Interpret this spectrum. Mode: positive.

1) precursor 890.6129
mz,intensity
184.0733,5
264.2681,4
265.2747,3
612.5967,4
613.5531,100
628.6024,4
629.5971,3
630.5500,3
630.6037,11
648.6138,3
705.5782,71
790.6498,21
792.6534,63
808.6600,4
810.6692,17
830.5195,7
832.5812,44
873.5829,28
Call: Ion formula probably C48H90NO11S+. The selected precursor is its M+2 isotope peak. RT = 375 s

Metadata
Source: Mus musculus
Method: QTOF positive mode
Treatment: high-fat diet (54% kcal lard)
Material: sciatic nerve
Strain: BL6 (C57BL/6J)
Time: 36 weeks of age
Genotype: wild type
Project: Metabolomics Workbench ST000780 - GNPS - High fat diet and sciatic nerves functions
Keywords: Metabolomics Workbench, ST000780, MS analysis
